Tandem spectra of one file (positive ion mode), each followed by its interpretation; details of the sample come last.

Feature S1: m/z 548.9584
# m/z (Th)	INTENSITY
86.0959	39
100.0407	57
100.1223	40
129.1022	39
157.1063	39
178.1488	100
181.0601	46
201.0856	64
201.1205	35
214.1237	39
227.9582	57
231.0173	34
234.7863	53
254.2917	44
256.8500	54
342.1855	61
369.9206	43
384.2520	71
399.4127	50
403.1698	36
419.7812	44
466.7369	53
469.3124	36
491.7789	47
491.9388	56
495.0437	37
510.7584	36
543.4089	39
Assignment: No formula scored well. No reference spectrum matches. The spectrum may be mixed. RT = 5.6 min CE 15.

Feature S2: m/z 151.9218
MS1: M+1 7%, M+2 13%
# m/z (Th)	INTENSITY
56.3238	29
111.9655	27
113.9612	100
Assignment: Reads as inorganic or metal-containing ion. A better scan would help confirm this. RT = 4.8 min CE 15.

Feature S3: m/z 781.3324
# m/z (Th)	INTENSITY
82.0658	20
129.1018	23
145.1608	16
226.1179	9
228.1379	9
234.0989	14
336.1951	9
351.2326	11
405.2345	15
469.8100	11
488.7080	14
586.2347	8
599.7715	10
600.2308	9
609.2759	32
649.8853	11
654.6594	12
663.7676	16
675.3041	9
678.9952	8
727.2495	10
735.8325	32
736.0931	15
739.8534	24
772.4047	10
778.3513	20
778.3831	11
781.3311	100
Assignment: No formula scored well. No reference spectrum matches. The spectrum may be mixed. RT = 2.5 min CE 15.

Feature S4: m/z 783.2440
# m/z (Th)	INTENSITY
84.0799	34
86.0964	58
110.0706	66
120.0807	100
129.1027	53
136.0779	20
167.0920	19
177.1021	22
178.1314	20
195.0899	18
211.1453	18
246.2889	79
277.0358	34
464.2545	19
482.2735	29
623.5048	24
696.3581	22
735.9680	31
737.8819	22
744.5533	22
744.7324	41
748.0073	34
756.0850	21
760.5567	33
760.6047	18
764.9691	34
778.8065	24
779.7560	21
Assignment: No formula scored well. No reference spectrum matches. The spectrum may be mixed. RT = 6.4 min CE 15.

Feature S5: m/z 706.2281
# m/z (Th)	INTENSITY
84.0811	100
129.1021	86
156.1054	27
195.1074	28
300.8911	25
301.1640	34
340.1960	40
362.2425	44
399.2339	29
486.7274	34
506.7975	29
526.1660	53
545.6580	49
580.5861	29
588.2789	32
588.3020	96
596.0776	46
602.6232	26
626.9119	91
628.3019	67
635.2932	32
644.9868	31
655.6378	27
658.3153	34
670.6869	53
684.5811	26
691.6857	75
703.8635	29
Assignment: Losses from the precursor: C6H12O6 to 526.1660. No formula scored well. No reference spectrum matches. The spectrum may be mixed. RT = 5.7 min CE 15.

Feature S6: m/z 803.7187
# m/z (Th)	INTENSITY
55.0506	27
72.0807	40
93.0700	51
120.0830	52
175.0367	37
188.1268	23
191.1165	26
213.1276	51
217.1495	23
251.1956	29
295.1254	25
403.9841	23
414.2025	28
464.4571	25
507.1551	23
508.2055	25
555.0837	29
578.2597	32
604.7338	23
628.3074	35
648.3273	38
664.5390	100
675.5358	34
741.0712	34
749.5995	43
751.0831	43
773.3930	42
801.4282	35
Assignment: No formula scored well. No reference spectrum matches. The spectrum may be mixed. RT = 5.0 min CE 15.

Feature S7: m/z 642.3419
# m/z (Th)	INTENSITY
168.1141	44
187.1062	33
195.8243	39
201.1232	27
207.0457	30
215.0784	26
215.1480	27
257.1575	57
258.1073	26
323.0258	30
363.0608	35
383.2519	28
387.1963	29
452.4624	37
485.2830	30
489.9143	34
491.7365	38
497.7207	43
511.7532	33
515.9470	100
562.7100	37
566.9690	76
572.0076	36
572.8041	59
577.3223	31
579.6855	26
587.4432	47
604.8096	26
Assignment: No formula scored well. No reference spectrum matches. The spectrum may be mixed. RT = 3.7 min CE 15.

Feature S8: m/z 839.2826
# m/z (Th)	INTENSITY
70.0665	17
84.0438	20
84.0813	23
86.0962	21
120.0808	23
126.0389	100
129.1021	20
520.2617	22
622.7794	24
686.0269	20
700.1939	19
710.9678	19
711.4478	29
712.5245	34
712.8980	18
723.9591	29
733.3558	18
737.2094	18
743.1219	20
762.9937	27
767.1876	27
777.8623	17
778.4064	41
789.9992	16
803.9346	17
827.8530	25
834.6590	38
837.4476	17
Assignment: No formula scored well. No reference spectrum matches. The spectrum may be mixed. RT = 6.8 min CE 15.

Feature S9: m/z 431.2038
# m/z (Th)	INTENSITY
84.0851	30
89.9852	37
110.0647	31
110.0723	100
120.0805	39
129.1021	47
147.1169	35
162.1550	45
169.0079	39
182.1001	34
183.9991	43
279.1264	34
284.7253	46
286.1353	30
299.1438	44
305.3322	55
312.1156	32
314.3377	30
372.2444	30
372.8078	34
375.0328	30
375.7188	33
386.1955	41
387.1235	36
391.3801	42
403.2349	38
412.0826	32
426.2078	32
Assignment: No formula scored well. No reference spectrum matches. The spectrum may be mixed. RT = 2.7 min CE 15.

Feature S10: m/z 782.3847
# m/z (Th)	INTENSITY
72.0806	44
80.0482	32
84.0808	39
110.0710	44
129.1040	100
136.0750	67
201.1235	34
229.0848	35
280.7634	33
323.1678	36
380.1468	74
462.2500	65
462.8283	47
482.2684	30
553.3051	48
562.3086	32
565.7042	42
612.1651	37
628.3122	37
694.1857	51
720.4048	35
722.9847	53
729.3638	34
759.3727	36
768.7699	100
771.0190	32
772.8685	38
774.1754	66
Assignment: No formula scored well. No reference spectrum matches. The spectrum may be mixed. RT = 6.6 min CE 15.

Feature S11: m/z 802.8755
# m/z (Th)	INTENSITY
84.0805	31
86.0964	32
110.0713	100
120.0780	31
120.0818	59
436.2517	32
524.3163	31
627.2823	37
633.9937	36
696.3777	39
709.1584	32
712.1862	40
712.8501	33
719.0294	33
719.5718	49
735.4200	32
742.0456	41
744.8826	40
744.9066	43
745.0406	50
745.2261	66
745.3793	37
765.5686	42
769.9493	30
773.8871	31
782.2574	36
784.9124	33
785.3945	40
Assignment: No formula scored well. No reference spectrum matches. The spectrum may be mixed. RT = 6.5 min CE 15.

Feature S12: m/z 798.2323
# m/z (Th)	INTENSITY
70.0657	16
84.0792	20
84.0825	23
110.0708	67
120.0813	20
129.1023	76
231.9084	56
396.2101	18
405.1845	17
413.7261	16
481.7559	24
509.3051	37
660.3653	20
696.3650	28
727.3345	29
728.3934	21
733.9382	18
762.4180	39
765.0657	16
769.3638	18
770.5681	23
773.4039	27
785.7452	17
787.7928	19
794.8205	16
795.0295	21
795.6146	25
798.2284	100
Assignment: No formula scored well. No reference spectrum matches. The spectrum may be mixed. RT = 6.2 min CE 15.

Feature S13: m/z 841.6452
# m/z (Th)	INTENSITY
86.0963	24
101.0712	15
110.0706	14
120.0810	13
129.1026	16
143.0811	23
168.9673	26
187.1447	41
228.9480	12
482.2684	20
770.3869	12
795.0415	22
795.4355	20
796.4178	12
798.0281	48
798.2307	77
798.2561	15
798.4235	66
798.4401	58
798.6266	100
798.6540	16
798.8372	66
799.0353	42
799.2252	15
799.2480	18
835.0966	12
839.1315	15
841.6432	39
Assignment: No formula scored well. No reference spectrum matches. The spectrum may be mixed. RT = 6.2 min CE 15.

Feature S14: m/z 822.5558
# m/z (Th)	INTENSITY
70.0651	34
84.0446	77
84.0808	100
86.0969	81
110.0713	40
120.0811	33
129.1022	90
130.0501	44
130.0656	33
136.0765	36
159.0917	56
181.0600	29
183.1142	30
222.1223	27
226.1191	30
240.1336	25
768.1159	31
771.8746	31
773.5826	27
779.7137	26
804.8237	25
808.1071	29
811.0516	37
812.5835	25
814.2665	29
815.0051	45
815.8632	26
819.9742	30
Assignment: No formula scored well. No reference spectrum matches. The spectrum may be mixed. RT = 6.7 min CE 15.

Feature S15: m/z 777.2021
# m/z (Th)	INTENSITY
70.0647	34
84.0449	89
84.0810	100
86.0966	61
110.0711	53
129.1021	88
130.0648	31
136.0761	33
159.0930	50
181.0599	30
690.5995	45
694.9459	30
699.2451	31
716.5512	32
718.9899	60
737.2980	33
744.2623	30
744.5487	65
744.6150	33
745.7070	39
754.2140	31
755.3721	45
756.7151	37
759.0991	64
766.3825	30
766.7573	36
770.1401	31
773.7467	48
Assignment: No formula scored well. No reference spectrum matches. The spectrum may be mixed. RT = 6.7 min CE 15.

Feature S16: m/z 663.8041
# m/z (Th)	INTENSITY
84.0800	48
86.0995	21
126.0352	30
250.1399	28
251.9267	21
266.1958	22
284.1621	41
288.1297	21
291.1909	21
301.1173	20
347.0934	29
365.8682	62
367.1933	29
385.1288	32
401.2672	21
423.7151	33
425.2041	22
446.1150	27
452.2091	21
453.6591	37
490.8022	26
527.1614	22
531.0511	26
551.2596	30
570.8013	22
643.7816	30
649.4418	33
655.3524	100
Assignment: No formula scored well. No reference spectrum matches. The spectrum may be mixed. RT = 2.6 min CE 15.

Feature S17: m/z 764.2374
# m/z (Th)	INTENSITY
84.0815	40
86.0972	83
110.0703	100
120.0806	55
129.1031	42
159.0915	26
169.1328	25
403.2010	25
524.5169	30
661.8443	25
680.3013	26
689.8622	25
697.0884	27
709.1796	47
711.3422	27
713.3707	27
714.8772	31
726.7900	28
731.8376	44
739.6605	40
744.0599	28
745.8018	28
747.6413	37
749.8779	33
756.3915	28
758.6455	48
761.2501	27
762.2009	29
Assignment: No formula scored well. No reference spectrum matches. The spectrum may be mixed. RT = 6.4 min CE 15.

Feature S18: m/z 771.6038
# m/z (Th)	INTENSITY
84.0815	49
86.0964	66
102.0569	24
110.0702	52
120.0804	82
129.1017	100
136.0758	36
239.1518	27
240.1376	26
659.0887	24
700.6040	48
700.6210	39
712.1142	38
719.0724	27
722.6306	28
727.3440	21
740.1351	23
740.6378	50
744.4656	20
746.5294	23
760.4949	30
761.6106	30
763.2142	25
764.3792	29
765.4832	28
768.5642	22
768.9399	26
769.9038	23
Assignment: No formula scored well. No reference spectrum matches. The spectrum may be mixed. RT = 6.0 min CE 15.

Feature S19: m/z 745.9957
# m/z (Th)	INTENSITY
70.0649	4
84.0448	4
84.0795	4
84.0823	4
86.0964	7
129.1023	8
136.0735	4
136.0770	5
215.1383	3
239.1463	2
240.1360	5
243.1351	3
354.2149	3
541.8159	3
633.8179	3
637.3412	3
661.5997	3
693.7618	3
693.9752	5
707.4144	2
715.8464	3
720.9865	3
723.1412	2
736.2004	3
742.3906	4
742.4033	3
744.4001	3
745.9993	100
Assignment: No formula scored well. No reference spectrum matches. The spectrum may be mixed. RT = 5.7 min CE 15.

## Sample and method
Mass spectrometer: Waters SYNAPT G2-S
